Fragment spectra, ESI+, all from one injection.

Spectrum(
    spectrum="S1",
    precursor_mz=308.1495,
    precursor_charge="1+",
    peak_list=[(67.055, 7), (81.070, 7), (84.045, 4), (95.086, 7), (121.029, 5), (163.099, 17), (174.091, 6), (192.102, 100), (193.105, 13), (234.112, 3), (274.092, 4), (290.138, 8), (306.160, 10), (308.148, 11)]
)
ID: C16H22NO5+; most likely C16H21NO5 as [M+H]+. No structure assigned. Estimated probability 0.82. It comes off at 130 s.
Peak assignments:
308.148 C16H22NO5+ (precursor)
192.102 C11H14NO2+
174.091 C11H12NO+
163.099 C10H13NO+•
121.029 C7H5O2+
95.086 C7H11+
84.045 C4H6NO+
81.070 C6H9+
67.055 C5H7+

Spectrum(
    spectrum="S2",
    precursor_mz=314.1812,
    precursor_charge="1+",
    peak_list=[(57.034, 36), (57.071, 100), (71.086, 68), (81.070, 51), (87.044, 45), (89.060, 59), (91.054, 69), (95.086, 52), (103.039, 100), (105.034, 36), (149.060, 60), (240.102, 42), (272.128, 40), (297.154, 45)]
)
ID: Best ion formula, uncertain: C12H28NO8+. This spectrum alone may not be enough to confirm it. Estimated probability 0.68. It comes off at 131 s.
Peak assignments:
149.060 C9H9O2+
105.034 C7H5O+
103.039 C4H7O3+
95.086 C7H11+
91.054 C7H7+
89.060 C4H9O2+
87.044 C4H7O2+
81.070 C6H9+
71.086 C5H11+
57.071 C4H9+
57.034 C3H5O+

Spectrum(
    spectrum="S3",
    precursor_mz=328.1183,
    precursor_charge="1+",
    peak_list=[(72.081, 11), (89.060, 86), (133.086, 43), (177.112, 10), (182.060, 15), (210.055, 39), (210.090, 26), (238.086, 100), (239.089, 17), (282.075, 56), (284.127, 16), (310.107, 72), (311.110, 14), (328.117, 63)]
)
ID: C18H18NO5+; most likely C18H17NO5 as [M+H]+. No structure assigned. Estimated probability 0.73. It comes off at 133 s.
Peak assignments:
328.117 C18H18NO5+ (precursor)
238.086 C15H12NO2+ (loss of C3H6O3)
210.055 C13H8NO2+
182.060 C12H8NO+
72.081 C4H10N+

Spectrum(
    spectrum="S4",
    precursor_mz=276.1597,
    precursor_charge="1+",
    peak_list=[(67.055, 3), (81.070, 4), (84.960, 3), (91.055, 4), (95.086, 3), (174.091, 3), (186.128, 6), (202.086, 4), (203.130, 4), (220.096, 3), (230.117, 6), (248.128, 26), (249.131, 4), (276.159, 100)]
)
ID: C16H22NO3+; most likely C16H21NO3 as [M+H]+. No structure assigned. Estimated probability 0.82. It comes off at 134 s.
Peak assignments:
276.159 C16H22NO3+ (precursor)
248.128 C14H18NO3+ (loss of C2H4)
220.096 C12H14NO3+ (loss of C4H8)
203.130 C13H17NO+•
202.086 C12H12NO2+ (loss of C4H10O)
186.128 C13H16N+ (loss of C3H6O3)
174.091 C11H12NO+
95.086 C7H11+
91.055 C7H7+
81.070 C6H9+
67.055 C5H7+

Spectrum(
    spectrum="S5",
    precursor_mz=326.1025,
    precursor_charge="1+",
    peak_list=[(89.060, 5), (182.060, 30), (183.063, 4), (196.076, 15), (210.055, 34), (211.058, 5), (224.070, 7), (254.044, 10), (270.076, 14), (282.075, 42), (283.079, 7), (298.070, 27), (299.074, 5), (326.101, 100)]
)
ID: C18H16NO5+; most likely C18H15NO5 as [M+H]+. No structure assigned. It comes off at 135 s.

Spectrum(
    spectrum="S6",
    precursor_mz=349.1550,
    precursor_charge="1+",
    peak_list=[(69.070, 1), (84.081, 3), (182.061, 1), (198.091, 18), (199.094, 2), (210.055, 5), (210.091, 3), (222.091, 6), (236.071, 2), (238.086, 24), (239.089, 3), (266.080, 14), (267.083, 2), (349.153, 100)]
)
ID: By mass alone: 84.081 C5H10N+, 69.070 C5H9+. It comes off at 136 s.

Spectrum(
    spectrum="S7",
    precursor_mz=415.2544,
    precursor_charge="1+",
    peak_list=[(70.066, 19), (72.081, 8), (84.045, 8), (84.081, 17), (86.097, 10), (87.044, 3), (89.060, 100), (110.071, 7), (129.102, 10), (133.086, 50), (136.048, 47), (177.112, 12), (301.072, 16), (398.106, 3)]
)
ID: By mass alone: 133.086 C6H13O3+, 129.102 C6H13N2O+, 110.071 C5H8N3+, 89.060 C4H9O2+, 86.097 C5H12N+, 84.081 C5H10N+, 84.045 C4H6NO+, 72.081 C4H10N+, 70.066 C4H8N+. It comes off at 137 s.

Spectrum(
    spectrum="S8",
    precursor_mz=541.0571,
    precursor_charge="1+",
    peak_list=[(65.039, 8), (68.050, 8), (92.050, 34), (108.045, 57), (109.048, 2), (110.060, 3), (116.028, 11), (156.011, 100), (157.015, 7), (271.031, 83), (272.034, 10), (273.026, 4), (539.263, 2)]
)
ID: The ion at 271.031 would be the monomer if this is a proton-bound dimer. By mass alone: 108.045 C6H6NO+, 92.050 C6H6N+, 68.050 C4H6N+, 65.039 C5H5+. It comes off at 138 s.

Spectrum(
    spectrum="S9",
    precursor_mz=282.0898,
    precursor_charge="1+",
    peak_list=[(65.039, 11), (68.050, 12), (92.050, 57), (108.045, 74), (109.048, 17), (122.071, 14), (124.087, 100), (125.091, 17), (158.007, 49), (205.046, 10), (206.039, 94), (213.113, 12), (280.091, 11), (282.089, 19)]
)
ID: By mass alone: 124.087 C6H10N3+, 122.071 C6H8N3+, 108.045 C6H6NO+, 92.050 C6H6N+, 68.050 C4H6N+, 65.039 C5H5+. It comes off at 139 s.

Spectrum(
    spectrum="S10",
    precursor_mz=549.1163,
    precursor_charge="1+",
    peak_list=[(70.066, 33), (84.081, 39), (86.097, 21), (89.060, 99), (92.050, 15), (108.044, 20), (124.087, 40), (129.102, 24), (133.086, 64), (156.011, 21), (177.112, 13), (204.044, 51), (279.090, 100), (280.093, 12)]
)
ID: By mass alone: 133.086 C6H13O3+, 129.102 C6H13N2O+, 124.087 C6H10N3+, 108.044 C6H6NO+, 92.050 C6H6N+, 89.060 C4H9O2+, 86.097 C5H12N+, 84.081 C5H10N+, 70.066 C4H8N+. It comes off at 139 s.

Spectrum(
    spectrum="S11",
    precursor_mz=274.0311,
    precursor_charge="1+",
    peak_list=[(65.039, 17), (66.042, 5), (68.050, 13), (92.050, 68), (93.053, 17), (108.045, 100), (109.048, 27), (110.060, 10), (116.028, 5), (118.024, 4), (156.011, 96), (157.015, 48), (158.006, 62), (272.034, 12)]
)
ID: By mass alone: 108.045 C6H6NO+, 92.050 C6H6N+, 68.050 C4H6N+, 65.039 C5H5+. It comes off at 139 s.

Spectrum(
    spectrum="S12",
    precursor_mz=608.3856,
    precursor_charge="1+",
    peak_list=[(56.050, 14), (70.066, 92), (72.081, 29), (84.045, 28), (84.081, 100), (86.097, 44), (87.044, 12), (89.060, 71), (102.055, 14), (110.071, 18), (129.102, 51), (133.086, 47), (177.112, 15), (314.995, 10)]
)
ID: Best ion formula, uncertain: C26H58NO14+. Estimated probability 0.78. It comes off at 141 s.
Peak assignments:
177.112 C8H17O4+
133.086 C6H13O3+
89.060 C4H9O2+
87.044 C4H7O2+

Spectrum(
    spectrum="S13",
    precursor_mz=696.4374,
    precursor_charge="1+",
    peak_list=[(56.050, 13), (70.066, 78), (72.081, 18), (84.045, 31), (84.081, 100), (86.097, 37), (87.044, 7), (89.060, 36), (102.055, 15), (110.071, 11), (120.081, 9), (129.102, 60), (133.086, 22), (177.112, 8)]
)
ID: Best ion formula, uncertain: C30H66NO16+. Estimated probability 0.67. It comes off at 142 s.
Peak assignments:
177.112 C8H17O4+
133.086 C6H13O3+
89.060 C4H9O2+
87.044 C4H7O2+

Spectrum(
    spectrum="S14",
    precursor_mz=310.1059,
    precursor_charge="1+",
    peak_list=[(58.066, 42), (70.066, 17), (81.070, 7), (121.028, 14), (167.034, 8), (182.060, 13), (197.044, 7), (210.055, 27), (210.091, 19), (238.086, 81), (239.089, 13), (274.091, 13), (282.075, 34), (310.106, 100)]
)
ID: Neutral losses: C2H4 to 282.075. By mass alone: 81.070 C6H9+, 70.066 C4H8N+, 58.066 C3H8N+. It comes off at 142 s.

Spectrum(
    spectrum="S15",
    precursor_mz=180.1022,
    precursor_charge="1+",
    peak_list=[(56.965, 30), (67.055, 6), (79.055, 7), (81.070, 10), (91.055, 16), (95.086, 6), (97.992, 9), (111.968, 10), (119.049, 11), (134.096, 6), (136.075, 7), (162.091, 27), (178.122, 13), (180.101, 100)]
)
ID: Ion formula C10H14NO2+; adduct and structure open. Estimated probability 0.95. It comes off at 143 s.
Peak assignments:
180.101 C10H14NO2+ (precursor)
162.091 C10H12NO+ (loss of H2O)
136.075 C8H10NO+ (loss of C2H4O)
134.096 C9H12N+ (loss of CH2O2)
119.049 C8H7O+ (loss of C2H7NO)
95.086 C7H11+ (loss of C3H3NO2)
91.055 C7H7+ (loss of C3H7NO2)
81.070 C6H9+ (loss of C4H5NO2)
79.055 C6H7+
67.055 C5H7+

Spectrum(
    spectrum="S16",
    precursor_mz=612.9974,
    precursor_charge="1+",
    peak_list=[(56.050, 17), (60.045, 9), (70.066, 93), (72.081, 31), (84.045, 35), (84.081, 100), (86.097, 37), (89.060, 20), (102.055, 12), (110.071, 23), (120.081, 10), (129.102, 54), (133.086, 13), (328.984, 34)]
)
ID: By mass alone: 133.086 C6H13O3+, 129.102 C6H13N2O+, 120.081 C8H10N+, 110.071 C5H8N3+, 102.055 C4H8NO2+, 89.060 C4H9O2+, 86.097 C5H12N+, 84.081 C5H10N+, 84.045 C4H6NO+, 72.081 C4H10N+, 70.066 C4H8N+, 60.045 C2H6NO+, 56.050 C3H6N+. It comes off at 144 s.

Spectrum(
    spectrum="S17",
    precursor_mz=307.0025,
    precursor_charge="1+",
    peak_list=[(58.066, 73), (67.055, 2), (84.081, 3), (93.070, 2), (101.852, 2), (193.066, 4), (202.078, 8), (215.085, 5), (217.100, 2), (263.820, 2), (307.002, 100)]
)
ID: Ion formula C10H9ClN4NaO2S+; adduct and structure open. This ion alone may not settle the call. It comes off at 144 s.

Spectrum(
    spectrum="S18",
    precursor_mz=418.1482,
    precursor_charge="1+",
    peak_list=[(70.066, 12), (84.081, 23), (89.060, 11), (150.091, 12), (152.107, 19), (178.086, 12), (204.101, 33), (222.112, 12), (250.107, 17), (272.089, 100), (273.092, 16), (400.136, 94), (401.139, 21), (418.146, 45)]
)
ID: By mass alone: 89.060 C4H9O2+, 84.081 C5H10N+, 70.066 C4H8N+. It comes off at 146 s.

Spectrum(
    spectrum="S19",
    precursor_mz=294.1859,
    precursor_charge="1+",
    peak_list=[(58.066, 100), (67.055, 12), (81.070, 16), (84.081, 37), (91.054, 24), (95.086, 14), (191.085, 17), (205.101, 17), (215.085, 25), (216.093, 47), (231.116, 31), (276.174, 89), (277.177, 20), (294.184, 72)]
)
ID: By mass alone: 95.086 C7H11+, 91.054 C7H7+, 84.081 C5H10N+, 81.070 C6H9+, 67.055 C5H7+, 58.066 C3H8N+. It comes off at 147 s.

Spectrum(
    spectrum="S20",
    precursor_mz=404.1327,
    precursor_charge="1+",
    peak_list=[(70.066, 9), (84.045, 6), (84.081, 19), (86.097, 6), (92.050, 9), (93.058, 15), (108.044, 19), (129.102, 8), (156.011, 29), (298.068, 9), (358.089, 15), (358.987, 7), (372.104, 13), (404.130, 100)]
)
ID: By mass alone: 129.102 C6H13N2O+, 108.044 C6H6NO+, 92.050 C6H6N+, 86.097 C5H12N+, 84.081 C5H10N+, 84.045 C4H6NO+, 70.066 C4H8N+. It comes off at 147 s.

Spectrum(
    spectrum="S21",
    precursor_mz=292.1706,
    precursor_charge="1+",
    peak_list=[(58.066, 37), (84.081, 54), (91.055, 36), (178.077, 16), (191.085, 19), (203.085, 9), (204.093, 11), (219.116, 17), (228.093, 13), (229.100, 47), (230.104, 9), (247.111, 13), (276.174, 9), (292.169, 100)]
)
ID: C20H22NO+; most likely C20H21NO as [M+H]+. No structure assigned. Class: Dibenzocycloheptenes. Estimated probability 0.89. It comes off at 148 s.
Peak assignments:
292.169 C20H22NO+ (precursor)
204.093 C16H12+•
203.085 C16H11+ (loss of C4H11NO)
191.085 C15H11+
178.077 C14H10+•
91.055 C7H7+
84.081 C5H10N+
58.066 C3H8N+
Candidates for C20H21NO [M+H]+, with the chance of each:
CN(C)CCC=C1c2ccccc2C2OC2c2ccccc21 24%
CN(C)CCC=C1c2ccccc2CC(=O)c2ccccc21 (in silico) 14%
something else 62%

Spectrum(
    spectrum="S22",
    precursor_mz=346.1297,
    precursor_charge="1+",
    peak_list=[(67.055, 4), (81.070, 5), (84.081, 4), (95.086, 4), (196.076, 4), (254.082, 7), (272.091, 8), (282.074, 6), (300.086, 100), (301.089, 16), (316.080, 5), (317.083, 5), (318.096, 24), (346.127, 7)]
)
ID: Ion formula C18H20NO6+; adduct and structure open. It comes off at 148 s.

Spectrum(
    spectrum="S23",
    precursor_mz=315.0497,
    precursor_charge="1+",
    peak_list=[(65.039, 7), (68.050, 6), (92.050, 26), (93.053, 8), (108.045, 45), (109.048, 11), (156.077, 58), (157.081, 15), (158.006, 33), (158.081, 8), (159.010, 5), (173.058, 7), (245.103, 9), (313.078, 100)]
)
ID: By mass alone: 158.081 C7H12NO3+, 156.077 C6H10N3O2+, 108.045 C6H6NO+, 92.050 C6H6N+, 68.050 C4H6N+, 65.039 C5H5+. It comes off at 150 s.

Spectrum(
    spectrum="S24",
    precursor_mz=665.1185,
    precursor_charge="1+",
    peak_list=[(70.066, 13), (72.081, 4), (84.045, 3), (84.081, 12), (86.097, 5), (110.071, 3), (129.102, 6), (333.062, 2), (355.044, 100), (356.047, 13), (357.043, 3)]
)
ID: By mass alone: 129.102 C6H13N2O+, 84.081 C5H10N+, 70.066 C4H8N+. It comes off at 151 s.

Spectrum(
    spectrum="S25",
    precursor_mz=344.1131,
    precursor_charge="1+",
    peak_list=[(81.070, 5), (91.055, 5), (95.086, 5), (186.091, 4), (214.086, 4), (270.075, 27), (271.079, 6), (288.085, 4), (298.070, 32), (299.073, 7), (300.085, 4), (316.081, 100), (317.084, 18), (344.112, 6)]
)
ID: Best ion formula, uncertain: C18H18NO6+. It comes off at 152 s.

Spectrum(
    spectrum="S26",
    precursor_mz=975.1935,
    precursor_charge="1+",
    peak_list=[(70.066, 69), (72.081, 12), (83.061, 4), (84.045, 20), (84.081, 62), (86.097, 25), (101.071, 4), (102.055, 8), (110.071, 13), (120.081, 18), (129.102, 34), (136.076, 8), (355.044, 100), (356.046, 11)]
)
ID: By mass alone: 136.076 C8H10NO+, 129.102 C6H13N2O+, 120.081 C8H10N+, 110.071 C5H8N3+, 102.055 C4H8NO2+, 86.097 C5H12N+, 84.081 C5H10N+, 84.045 C4H6NO+, 72.081 C4H10N+, 70.066 C4H8N+. It comes off at 152 s.

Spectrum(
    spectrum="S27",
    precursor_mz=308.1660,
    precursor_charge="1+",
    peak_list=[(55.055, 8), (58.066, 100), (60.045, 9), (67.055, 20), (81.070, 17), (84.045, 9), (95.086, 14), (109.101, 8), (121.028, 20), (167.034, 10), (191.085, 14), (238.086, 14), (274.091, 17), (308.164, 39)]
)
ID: By mass alone: 121.028 C7H5O2+, 109.101 C8H13+, 95.086 C7H11+, 84.045 C4H6NO+, 81.070 C6H9+, 67.055 C5H7+, 55.055 C4H7+. It comes off at 152 s.

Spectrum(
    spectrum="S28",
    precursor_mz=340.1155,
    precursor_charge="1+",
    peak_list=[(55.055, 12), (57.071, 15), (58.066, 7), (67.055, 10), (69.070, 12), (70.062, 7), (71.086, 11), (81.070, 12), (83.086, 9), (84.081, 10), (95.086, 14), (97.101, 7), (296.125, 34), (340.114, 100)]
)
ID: Neutral losses: CO2 to 296.125. By mass alone: 97.101 C7H13+, 95.086 C7H11+, 84.081 C5H10N+, 83.086 C6H11+, 81.070 C6H9+, 71.086 C5H11+, 69.070 C5H9+, 67.055 C5H7+, 58.066 C3H8N+. It comes off at 153 s.

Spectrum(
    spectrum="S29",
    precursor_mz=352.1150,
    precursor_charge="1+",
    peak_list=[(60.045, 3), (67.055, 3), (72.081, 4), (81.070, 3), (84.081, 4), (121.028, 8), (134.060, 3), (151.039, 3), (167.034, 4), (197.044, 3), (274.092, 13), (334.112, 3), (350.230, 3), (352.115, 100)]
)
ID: By mass alone: 151.039 C8H7O3+, 84.081 C5H10N+, 81.070 C6H9+, 72.081 C4H10N+, 67.055 C5H7+, 60.045 C2H6NO+. It comes off at 153 s.

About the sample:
Instrument: Q Exactive Plus
Preparation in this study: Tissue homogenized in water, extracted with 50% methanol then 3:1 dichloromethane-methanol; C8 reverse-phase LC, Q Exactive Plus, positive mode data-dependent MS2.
Method: C8 reverse phase, positive mode ddMS2, Q Exactive Plus
Run type: standard
Project: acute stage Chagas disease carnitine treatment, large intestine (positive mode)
